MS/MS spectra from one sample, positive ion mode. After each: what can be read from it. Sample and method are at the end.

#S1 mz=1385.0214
above 30% of base peak | 226.1187 [C12H18O4+•] / 345.1763 / 436.2539
10-30% | 115.0866 / 183.1546 / 211.1449 [C9H24O3P+] / 227.1202 / 245.1241 / 257.1234 [C9H21O8+] / 305.1664 / 323.1700 / 327.1694 / 339.2017 [C15H31O8+] / 341.1824 [C17H27NO6+•] / 346.1741 / 408.2565 / 437.2632 / 438.2326 / 470.2558 [C24H42NO4P2+] / 487.2834 / 505.3083 / 555.3120 / 598.2996 / 624.3786 / 662.3675 / 754.4563 / 780.4240 / 862.4728 / 887.4591 / 1059.6110 / 1137.6517 / 1143.6378 / 1272.1991 / 1342.4056 / 1365.7754 / 1385.0341 [C74H148NO17P2+ precursor]
Call: Ion formula probably C74H148NO17P2+. RT 297 s.

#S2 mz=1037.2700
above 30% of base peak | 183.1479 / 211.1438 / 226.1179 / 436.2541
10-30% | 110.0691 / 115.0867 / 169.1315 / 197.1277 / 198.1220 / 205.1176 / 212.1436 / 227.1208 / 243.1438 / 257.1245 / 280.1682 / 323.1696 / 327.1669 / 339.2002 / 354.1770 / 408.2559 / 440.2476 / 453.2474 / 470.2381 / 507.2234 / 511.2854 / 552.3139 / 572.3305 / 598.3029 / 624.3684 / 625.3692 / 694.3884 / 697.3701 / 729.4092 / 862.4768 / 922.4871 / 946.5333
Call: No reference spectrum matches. No confident formula. Fragments with one fitting formula: 115.0867 C5H11N2O+. RT 298 s.

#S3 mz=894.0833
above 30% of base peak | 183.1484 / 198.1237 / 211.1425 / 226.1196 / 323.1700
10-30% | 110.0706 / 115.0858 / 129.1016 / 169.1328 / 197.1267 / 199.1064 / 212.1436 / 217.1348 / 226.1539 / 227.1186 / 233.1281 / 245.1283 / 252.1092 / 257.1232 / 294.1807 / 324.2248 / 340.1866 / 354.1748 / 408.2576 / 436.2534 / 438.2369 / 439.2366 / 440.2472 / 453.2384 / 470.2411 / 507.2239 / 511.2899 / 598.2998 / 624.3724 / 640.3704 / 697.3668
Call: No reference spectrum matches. No confident formula. Fragments with one fitting formula: 115.0858 C5H11N2O+, 110.0706 C5H8N3+. RT 299 s.

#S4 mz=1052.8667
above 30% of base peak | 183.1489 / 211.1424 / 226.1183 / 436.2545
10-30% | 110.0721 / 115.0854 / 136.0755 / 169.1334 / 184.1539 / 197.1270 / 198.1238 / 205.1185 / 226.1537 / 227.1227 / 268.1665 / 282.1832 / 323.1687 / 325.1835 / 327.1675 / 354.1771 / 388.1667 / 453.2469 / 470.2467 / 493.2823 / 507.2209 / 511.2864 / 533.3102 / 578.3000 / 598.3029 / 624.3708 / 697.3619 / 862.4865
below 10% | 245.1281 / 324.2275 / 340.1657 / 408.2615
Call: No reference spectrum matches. No confident formula. Fragments with one fitting formula: 169.1334 C9H17N2O+, 136.0755 C8H10NO+. RT 300 s.

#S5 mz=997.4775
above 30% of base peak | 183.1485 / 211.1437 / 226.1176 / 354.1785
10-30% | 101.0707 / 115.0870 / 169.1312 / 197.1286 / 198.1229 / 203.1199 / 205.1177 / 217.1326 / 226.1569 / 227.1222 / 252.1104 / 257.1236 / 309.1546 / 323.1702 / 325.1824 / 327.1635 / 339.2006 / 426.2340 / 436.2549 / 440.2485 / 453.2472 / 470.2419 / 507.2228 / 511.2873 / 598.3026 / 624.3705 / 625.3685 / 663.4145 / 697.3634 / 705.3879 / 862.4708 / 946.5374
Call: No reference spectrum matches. No confident formula. Fragments with one fitting formula: 115.0870 C5H11N2O+, 101.0707 C4H9N2O+. RT 307 s.

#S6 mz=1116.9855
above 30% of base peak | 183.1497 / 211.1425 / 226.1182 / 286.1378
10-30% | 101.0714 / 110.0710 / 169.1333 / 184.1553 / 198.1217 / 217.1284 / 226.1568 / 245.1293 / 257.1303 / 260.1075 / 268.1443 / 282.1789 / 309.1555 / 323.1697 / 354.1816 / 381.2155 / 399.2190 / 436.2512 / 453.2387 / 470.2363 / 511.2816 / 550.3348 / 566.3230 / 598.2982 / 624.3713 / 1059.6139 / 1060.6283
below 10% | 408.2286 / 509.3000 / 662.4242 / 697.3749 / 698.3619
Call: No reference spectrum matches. No confident formula. Fragments with one fitting formula: 169.1333 C9H17N2O+, 110.0710 C5H8N3+, 101.0714 C4H9N2O+. RT 310 s.

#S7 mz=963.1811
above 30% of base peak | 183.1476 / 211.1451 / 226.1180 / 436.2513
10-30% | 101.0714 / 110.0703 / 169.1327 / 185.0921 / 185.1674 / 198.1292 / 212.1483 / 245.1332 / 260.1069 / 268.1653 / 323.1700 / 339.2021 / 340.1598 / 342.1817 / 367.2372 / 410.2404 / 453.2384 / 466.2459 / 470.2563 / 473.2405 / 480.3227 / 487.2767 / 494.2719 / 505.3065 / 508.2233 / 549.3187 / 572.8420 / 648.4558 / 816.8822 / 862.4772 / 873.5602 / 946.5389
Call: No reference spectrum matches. No confident formula. Fragments with one fitting formula: 110.0703 C5H8N3+, 101.0714 C4H9N2O+. RT 320 s.

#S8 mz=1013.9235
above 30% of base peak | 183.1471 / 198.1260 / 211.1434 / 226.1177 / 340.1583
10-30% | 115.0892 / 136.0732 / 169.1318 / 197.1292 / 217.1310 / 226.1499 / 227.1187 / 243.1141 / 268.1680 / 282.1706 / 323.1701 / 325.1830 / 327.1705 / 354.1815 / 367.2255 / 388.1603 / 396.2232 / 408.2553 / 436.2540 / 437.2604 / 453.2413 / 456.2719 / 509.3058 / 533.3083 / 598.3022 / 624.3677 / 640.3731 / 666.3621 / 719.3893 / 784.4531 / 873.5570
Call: Ion formula probably C64H121N2O6+. Another ion of the same compound would help confirm this. RT 323 s.

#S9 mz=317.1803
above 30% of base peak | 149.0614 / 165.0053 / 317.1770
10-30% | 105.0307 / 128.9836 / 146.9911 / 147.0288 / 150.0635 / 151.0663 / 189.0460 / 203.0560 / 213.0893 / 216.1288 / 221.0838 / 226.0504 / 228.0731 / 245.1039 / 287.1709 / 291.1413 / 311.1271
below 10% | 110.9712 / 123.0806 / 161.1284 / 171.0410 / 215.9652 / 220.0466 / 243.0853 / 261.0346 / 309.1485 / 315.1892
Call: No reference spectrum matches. No confident formula. Fragments with one fitting formula: 161.1284 C7H17N2O2+. RT 466 s.

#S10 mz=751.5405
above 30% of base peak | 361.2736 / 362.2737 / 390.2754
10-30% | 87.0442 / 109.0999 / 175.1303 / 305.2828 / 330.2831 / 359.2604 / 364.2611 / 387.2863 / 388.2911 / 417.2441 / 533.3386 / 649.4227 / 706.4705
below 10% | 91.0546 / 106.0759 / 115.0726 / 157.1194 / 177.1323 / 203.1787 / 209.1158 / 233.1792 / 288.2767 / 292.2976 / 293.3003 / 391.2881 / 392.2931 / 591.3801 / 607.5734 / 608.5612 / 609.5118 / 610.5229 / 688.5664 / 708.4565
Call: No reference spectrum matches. No confident formula. Fragments with one fitting formula: 91.0546 C7H7+, 87.0442 C4H7O2+. RT 586 s.

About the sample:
Organism or sample type: Homo sapiens
Mass spectrometer: maXis
Material: breast milk
Extract: methanol-water (4:1)
Clinical group: healthy
Method: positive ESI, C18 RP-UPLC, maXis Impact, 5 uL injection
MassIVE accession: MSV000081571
